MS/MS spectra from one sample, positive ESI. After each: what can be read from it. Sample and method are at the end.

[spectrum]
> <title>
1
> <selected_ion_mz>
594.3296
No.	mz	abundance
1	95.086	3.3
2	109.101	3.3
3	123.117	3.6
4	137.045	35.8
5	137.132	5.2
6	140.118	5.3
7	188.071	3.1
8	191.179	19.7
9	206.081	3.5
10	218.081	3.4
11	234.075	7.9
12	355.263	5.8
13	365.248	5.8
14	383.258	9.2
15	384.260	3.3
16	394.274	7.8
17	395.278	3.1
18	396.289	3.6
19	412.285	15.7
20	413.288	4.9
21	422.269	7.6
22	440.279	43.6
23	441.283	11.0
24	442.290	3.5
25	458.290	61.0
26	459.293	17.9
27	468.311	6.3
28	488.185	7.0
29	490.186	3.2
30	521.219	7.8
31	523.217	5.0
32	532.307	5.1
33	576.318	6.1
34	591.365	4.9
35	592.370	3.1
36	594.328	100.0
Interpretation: Mass differences fit H2O to 576.318. Fragments with one fitting formula: 140.118 C7H14N3+, 137.132 C10H17+, 123.117 C9H15+, 109.101 C8H13+, 95.086 C7H11+. No formula scored well. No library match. Elutes at 471 s.

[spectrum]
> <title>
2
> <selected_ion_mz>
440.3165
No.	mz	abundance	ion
1	95.086	1.0	C7H11+
2	109.101	1.0	C8H13+
3	135.116	0.8	C10H15+
4	137.132	0.6	C10H17+
5	149.132	0.6	C11H17+
6	152.071	2.8	C8H10NO2+
7	166.087	0.8	C9H12NO2+
8	176.143	0.7	C12H18N+
9	178.087	1.5	C10H12NO2+
10	178.159	0.8	C12H20N+
11	180.101	1.6	C10H14NO2+
12	191.180	1.7
13	192.101	0.8	C11H14NO2+
14	204.100	1.0	C12H14NO2+
15	206.117	0.5	C12H16NO2+
16	215.094	0.6
17	216.102	0.7	C13H14NO2+
18	218.117	0.8	C13H16NO2+
19	220.132	0.6	C13H18NO2+
20	232.097	1.0	C13H14NO3+
21	232.133	0.5	C14H18NO2+
22	232.170	1.2	C15H22NO+
23	234.113	1.6	C13H16NO3+
24	420.292	0.6
25	420.362	0.5
26	422.305	2.2	C28H40NO2+ (loss of H2O)
27	423.308	0.6
28	437.352	3.0
29	438.300	6.5
30	438.371	5.0
31	440.316	100.0	C28H42NO3+ (precursor)
Interpretation: Ion formula probably C28H42NO3+. Confidence 0.63. Elutes at 481 s.

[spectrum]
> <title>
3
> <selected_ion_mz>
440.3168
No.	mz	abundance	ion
1	95.086	6.2	C7H11+
2	107.085	2.5	C8H11+
3	109.101	4.7	C8H13+
4	121.102	4.3	C9H13+
5	135.117	3.7	C10H15+
6	137.132	4.0	C10H17+
7	149.133	3.2	C11H17+
8	150.128	4.1	C10H16N+
9	152.071	13.1	C8H10NO2+
10	166.086	6.6	C9H12NO2+
11	176.144	5.0	C12H18N+
12	178.086	14.2	C10H12NO2+
13	178.159	6.4	C12H20N+
14	180.102	17.3	C10H14NO2+
15	191.179	12.5
16	192.102	7.0	C11H14NO2+
17	204.102	5.2	C12H14NO2+
18	204.175	3.8	C14H22N+
19	206.118	7.5	C12H16NO2+
20	215.094	2.9
21	216.102	3.6	C13H14NO2+
22	218.117	4.9	C13H16NO2+
23	218.191	2.6	C15H24N+
24	220.133	6.4	C13H18NO2+
25	232.170	10.1	C15H22NO+
26	234.112	25.5	C13H16NO3+
27	235.116	3.9
28	244.134	2.9	C15H18NO2+
29	284.165	5.8	C18H22NO2+
30	420.290	2.6
31	420.363	3.8
32	422.306	8.4	C28H40NO2+ (loss of H2O)
33	423.309	2.9
34	438.300	20.8
35	438.373	34.9
36	440.316	100.0	C28H42NO3+ (precursor)
Interpretation: Ion formula probably C28H42NO3+. Confidence 0.63. Elutes at 473 s.

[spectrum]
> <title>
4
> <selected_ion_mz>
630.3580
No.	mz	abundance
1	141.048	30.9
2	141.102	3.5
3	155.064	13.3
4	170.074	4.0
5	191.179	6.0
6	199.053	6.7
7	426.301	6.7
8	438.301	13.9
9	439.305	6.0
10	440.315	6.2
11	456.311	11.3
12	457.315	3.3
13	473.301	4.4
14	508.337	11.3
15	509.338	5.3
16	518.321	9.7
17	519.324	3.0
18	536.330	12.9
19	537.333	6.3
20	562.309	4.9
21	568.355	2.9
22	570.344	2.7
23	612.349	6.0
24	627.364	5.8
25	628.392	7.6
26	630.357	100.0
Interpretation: Mass differences fit H2O to 612.349. Fragments with one fitting formula: 141.102 C7H13N2O+. No formula scored well. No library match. Elutes at 472 s.

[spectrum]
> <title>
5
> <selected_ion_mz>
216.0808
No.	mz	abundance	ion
1	109.076	59.6	C6H9N2+
2	110.079	3.3
3	124.087	4.1	C6H10N3+ (loss of C2H4O2S)
4	127.032	34.6	C5H7N2S+ (loss of C3H7NO2)
5	128.037	3.5
6	129.048	3.5	C5H9N2S+ (loss of C3H5NO2)
7	139.032	7.8	C6H7N2S+ (loss of C2H7NO2)
8	140.040	9.9	C6H8N2S+•
9	142.056	16.1
10	155.064	13.4	C7H11N2S+ (loss of CH3NO2)
11	199.054	7.4	C8H11N2O2S+ (loss of NH3)
12	216.080	100.0	C8H14N3O2S+ (precursor)
Interpretation: Likely formula C8H13N3O2S ([M+H]+, ion C8H14N3O2S+). Confidence 0.82. Elutes at 474 s.
Ranked candidates for C8H13N3O2S [M+H]+: 15% CSc1ncn(C)c1CC(N)C(=O)O (in silico); 6% CSc1ncc(CC(N)C(=O)O)n1C; 3% CSc1c(CC(N)C(=O)O)ncn1C (in silico); 76% none of these

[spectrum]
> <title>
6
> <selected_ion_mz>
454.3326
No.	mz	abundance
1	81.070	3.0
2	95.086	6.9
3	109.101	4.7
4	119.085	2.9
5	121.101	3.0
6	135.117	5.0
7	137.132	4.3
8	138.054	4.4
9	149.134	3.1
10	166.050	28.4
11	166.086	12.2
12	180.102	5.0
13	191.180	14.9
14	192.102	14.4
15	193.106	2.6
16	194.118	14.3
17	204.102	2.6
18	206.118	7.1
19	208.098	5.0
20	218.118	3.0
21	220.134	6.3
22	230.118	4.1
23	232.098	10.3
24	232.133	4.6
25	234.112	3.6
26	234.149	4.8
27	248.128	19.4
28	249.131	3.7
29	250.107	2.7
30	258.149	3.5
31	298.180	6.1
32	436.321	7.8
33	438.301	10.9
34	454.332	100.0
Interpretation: Mass differences fit H2O to 436.321. Candidate ion formulas, none certain: C29H44NO3+ 0.88. Under C29H44NO3+: peaks explained: 438.301 C28H40NO3+, 436.321 C29H42NO2+, 298.180 C19H24NO2+, 258.149 C16H20NO2+, 248.128 C14H18NO3+, 234.149 C14H20NO2+, 234.112 C13H16NO3+, 232.133 C14H18NO2+, 230.118 C14H16NO2+, 220.134 C13H18NO2+, 218.118 C13H16NO2+, 206.118 C12H16NO2+, 204.102 C12H14NO2+, 194.118 C11H16NO2+, 192.102 C11H14NO2+, 180.102 C10H14NO2+, 166.086 C9H12NO2+, 166.050 C8H8NO3+, 138.054 C7H8NO2+, 137.132 C10H17+, 135.117 C10H15+, 121.101 C9H13+, 119.085 C9H11+, 109.101 C8H13+, 95.086 C7H11+, 81.070 C6H9+. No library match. Elutes at 474 s.

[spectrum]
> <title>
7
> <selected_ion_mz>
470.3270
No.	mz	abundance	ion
1	95.086	3.3	C7H11+
2	109.101	2.5	C8H13+
3	121.101	2.0	C9H13+
4	123.116	1.7	C9H15+
5	135.116	2.8	C10H15+
6	137.132	2.1	C10H17+
7	138.055	2.8	C7H8NO2+
8	152.070	13.7	C8H10NO2+
9	164.070	6.8	C9H10NO2+
10	166.086	15.5	C9H12NO2+
11	178.086	15.5	C10H12NO2+
12	179.089	1.8
13	180.101	14.3	C10H14NO2+
14	191.179	10.7
15	192.102	6.0	C11H14NO2+
16	204.102	4.4	C12H14NO2+
17	206.117	5.3	C12H16NO2+
18	216.102	1.9	C13H14NO2+
19	218.117	4.9	C13H16NO2+
20	220.133	3.9	C13H18NO2+
21	230.117	2.0	C14H16NO2+
22	232.133	2.3	C14H18NO2+
23	234.112	17.2	C13H16NO3+
24	235.116	2.8
25	244.133	2.6	C15H18NO2+
26	270.148	3.9	C17H20NO2+
27	284.164	5.7	C18H22NO2+
28	298.180	1.8	C19H24NO2+
29	408.289	7.2	C27H38NO2+ (loss of C2H6O2)
30	409.293	2.0
31	422.305	8.3	C28H40NO2+ (loss of CH4O2)
32	423.308	2.3
33	440.315	20.8	C28H42NO3+ (loss of CH2O)
34	441.319	6.0
35	468.310	29.2
36	470.326	100.0	C29H44NO4+ (precursor)
Interpretation: Ion formula probably C29H44NO4+. Confidence 0.61. Elutes at 477 s.

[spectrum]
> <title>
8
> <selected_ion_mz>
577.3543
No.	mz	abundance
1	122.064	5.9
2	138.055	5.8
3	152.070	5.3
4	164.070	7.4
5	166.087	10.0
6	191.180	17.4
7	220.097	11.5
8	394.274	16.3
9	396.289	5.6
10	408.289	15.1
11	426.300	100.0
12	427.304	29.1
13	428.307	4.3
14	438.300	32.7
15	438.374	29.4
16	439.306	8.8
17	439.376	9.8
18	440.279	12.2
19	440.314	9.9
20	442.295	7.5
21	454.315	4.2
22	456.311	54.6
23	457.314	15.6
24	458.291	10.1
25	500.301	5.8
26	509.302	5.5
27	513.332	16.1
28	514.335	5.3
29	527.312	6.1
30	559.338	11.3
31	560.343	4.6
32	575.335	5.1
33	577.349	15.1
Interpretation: Fragments with one fitting formula: 166.087 C9H12NO2+, 152.070 C8H10NO2+. No formula scored well. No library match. Elutes at 474 s.

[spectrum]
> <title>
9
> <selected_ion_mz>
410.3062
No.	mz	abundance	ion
1	94.065	20.8	C6H8N+
2	95.085	6.5	C7H11+
3	106.065	16.7	C7H8N+
4	108.081	25.1	C7H10N+
5	109.101	5.1	C8H13+
6	120.081	15.4	C8H10N+
7	146.097	10.2	C10H12N+
8	191.178	13.4
9	212.143	16.1	C15H18N+
10	226.159	7.6	C16H20N+
11	350.284	52.0	C25H36N+ (loss of C2H4O2)
12	351.288	12.9
13	410.304	100.0	C27H40NO2+ (precursor)
Interpretation: Likely formula C27H39NO2 ([M+H]+, ion C27H40NO2+). Confidence 0.83. Elutes at 471 s.
Ranked candidates for C27H39NO2 [M+H]+: 14% CC(=O)OC1CC2C3(C)CCCC(C)(C)C3CCC2(C)C2C=Cc3c[nH]cc3C12C (in silico); 86% none of these

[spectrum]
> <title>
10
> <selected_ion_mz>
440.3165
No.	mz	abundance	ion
1	95.086	3.8	C7H11+
2	109.101	3.2	C8H13+
3	121.101	2.0	C9H13+
4	135.117	2.5	C10H15+
5	137.132	2.1	C10H17+
6	149.132	1.7	C11H17+
7	150.127	2.7	C10H16N+
8	152.070	9.4	C8H10NO2+
9	166.085	2.5	C9H12NO2+
10	176.143	3.6	C12H18N+
11	178.086	5.5	C10H12NO2+
12	178.159	3.3	C12H20N+
13	180.102	6.3	C10H14NO2+
14	190.158	1.5	C13H20N+
15	191.179	7.2
16	192.101	4.4	C11H14NO2+
17	204.101	4.7	C12H14NO2+
18	204.175	2.0	C14H22N+
19	206.117	2.2	C12H16NO2+
20	215.094	2.6
21	216.100	1.6
22	218.118	2.9	C13H16NO2+
23	218.189	1.6	C15H24N+
24	220.133	2.9	C13H18NO2+
25	232.097	3.6	C13H14NO3+
26	232.169	7.1	C15H22NO+
27	234.113	8.5	C13H16NO3+
28	244.133	1.8	C15H18NO2+
29	284.164	2.4	C18H22NO2+
30	420.290	2.1
31	420.362	2.5
32	422.305	4.3	C28H40NO2+ (loss of H2O)
33	437.351	5.6
34	438.300	25.6
35	438.371	29.0
36	440.315	100.0	C28H42NO3+ (precursor)
Interpretation: Ion formula probably C28H42NO3+. Confidence 0.63. Elutes at 478 s.

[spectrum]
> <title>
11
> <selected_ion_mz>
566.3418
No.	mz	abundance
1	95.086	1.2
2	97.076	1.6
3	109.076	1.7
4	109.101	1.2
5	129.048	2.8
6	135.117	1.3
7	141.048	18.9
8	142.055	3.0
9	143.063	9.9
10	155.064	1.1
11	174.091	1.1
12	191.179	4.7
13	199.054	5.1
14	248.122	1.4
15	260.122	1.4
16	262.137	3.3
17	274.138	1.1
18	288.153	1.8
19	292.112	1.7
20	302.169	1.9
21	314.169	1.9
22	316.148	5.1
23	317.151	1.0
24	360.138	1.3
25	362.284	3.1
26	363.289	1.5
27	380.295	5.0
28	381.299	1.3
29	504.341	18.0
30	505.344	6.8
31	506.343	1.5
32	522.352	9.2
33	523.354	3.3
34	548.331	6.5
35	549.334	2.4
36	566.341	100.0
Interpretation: Mass differences fit H2O to 548.331, CO2 to 522.352. Fragments with one fitting formula: 135.117 C10H15+, 109.101 C8H13+, 109.076 C6H9N2+, 97.076 C5H9N2+, 95.086 C7H11+. No formula scored well. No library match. Elutes at 481 s.

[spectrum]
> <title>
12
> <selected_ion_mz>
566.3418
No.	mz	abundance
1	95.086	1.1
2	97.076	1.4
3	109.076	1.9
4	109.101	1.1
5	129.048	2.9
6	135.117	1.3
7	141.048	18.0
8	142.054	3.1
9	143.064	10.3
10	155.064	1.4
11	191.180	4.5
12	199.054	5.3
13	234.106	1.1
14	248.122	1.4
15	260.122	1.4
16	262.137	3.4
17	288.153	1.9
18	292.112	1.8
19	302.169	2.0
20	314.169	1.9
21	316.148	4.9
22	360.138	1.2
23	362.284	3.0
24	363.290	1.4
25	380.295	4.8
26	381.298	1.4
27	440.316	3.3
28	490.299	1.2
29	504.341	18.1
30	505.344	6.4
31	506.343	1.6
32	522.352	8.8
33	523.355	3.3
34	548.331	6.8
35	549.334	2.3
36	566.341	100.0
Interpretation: Mass differences fit H2O to 548.331, CO2 to 522.352. Fragments with one fitting formula: 135.117 C10H15+, 109.101 C8H13+, 109.076 C6H9N2+, 97.076 C5H9N2+, 95.086 C7H11+. No formula scored well. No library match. Elutes at 482 s.

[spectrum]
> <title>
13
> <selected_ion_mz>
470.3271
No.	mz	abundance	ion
1	95.086	4.3	C7H11+
2	107.086	2.3	C8H11+
3	109.101	3.5	C8H13+
4	121.101	2.8	C9H13+
5	135.117	3.5	C10H15+
6	137.132	2.7	C10H17+
7	138.055	3.5	C7H8NO2+
8	152.070	15.9	C8H10NO2+
9	164.070	8.1	C9H10NO2+
10	166.086	16.7	C9H12NO2+
11	178.086	15.7	C10H12NO2+
12	180.066	3.1	C9H10NO3+
13	180.102	15.0	C10H14NO2+
14	191.179	12.3
15	192.102	7.2	C11H14NO2+
16	204.101	5.6	C12H14NO2+
17	206.117	7.1	C12H16NO2+
18	218.118	5.5	C13H16NO2+
19	220.133	4.1	C13H18NO2+
20	230.117	2.3	C14H16NO2+
21	232.133	2.4	C14H18NO2+
22	234.112	17.9	C13H16NO3+
23	235.116	2.5
24	244.133	2.6	C15H18NO2+
25	270.149	3.8	C17H20NO2+
26	284.165	5.5	C18H22NO2+
27	408.290	7.9	C27H38NO2+ (loss of C2H6O2)
28	409.293	2.7
29	422.305	7.4	C28H40NO2+ (loss of CH4O2)
30	423.309	2.5
31	440.316	21.0	C28H42NO3+ (loss of CH2O)
32	441.319	6.0
33	454.295	5.7	C28H40NO4+ (loss of CH4)
34	456.311	8.7	C28H42NO4+ (loss of CH2)
35	468.310	34.3
36	470.326	100.0	C29H44NO4+ (precursor)
Interpretation: Ion formula probably C29H44NO4+. Confidence 0.61. Elutes at 479 s.

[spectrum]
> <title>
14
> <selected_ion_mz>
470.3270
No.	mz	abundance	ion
1	95.086	4.9	C7H11+
2	109.102	4.1	C8H13+
3	121.101	3.3	C9H13+
4	135.117	4.0	C10H15+
5	137.133	3.0	C10H17+
6	138.055	4.5	C7H8NO2+
7	149.133	3.1	C11H17+
8	152.071	18.7	C8H10NO2+
9	164.071	11.2	C9H10NO2+
10	166.087	21.8	C9H12NO2+
11	178.087	18.3	C10H12NO2+
12	180.102	18.1	C10H14NO2+
13	181.106	2.2
14	191.180	14.5
15	192.102	8.3	C11H14NO2+
16	204.102	6.4	C12H14NO2+
17	206.118	7.7	C12H16NO2+
18	216.102	2.3	C13H14NO2+
19	218.118	6.6	C13H16NO2+
20	220.133	4.7	C13H18NO2+
21	230.118	3.3	C14H16NO2+
22	232.133	2.3	C14H18NO2+
23	234.113	21.3	C13H16NO3+
24	235.117	3.2
25	244.133	3.2	C15H18NO2+
26	270.149	5.5	C17H20NO2+
27	284.165	7.1	C18H22NO2+
28	285.170	2.2
29	408.290	9.2	C27H38NO2+ (loss of C2H6O2)
30	409.294	3.3
31	422.306	10.1	C28H40NO2+ (loss of CH4O2)
32	423.309	3.0
33	440.316	24.6	C28H42NO3+ (loss of CH2O)
34	441.320	7.2
35	468.311	37.8
36	470.327	100.0	C29H44NO4+ (precursor)
Interpretation: Ion formula probably C29H44NO4+. Confidence 0.61. Elutes at 475 s.

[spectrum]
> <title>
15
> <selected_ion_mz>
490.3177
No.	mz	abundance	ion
1	95.086	8.2	C7H11+
2	107.085	5.7	C8H11+
3	109.101	7.6	C8H13+
4	119.086	4.2	C9H11+
5	121.102	7.3	C9H13+
6	123.117	8.0	C9H15+
7	135.116	6.5	C10H15+
8	137.133	5.5	C10H17+
9	147.044	4.3	C9H7O2+
10	149.060	4.3	C9H9O2+
11	163.076	4.2	C10H11O2+
12	175.075	3.8	C11H11O2+
13	177.164	3.8	C13H21+
14	191.179	22.9
15	227.107	5.5	C15H15O2+
16	241.123	6.3	C16H17O2+
17	337.252	8.8	C24H33O+
18	355.263	5.2	C24H35O2+
19	365.248	26.0	C25H33O2+
20	366.251	5.3
21	383.258	10.4	C25H35O3+
22	439.297	10.8
23	440.281	4.5
24	458.291	31.7	C27H40NO5+ (loss of CH4O)
25	459.294	11.9
26	471.321	6.6
27	472.307	11.2	C28H42NO5+ (loss of H2O)
28	473.311	4.1
29	487.323	3.9
30	488.324	4.0
31	490.318	100.0	C28H44NO6+ (precursor)
Interpretation: Likely formula C28H43NO6 ([M+H]+, ion C28H44NO6+). Confidence 0.81. Elutes at 476 s.

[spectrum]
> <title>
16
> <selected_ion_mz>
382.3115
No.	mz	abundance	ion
1	94.065	7.1	C6H8N+
2	95.086	4.1	C7H11+
3	107.086	2.7	C8H11+
4	108.080	2.6	C7H10N+
5	109.101	2.5	C8H13+
6	120.081	11.5	C8H10N+
7	122.097	12.3	C8H12N+
8	134.097	5.1	C9H12N+
9	146.096	3.0	C10H12N+
10	148.112	6.5	C10H14N+
11	149.132	2.5	C11H17+
12	160.112	3.3	C11H14N+
13	162.127	5.0	C11H16N+
14	176.107	23.3	C11H14NO+
15	177.109	2.6
16	186.127	2.8	C13H16N+
17	191.179	7.5
18	226.159	5.4	C16H20N+
19	364.300	8.7	C26H38N+ (loss of H2O)
20	365.302	3.3
21	382.310	100.0	C26H40NO+ (precursor)
Interpretation: Likely formula C26H39NO ([M+H]+, ion C26H40NO+). Likely class: Prenol lipids. Confidence 0.87. Elutes at 476 s.
Ranked candidates for C26H39NO [M+H]+: 19% Cn1cc2c(c1)C1(C)C(=O)CC3C4(C)CCCC(C)(C)C4CCC3(C)C1CC2 (in silico); 81% none of these

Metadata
Organism: Hyrtios (sponge)
Preparation in this study: Freeze-dried sponge tissue extracted in dichloromethane-methanol 1:1, resuspended in methanol; C18 reversed-phase UPLC, Bruker ImpactII Qq-TOF, positive ESI, data-dependent MS/MS.
This injection: extract: dichloromethane-methanol (1:1); method: C18 reversed phase, positive ESI, Bruker ImpactII Qq-TOF; material: frozen sponge tissue; setting: Solomon Islands
Study: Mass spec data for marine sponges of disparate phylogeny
Tags: Marine sponge, Natural products
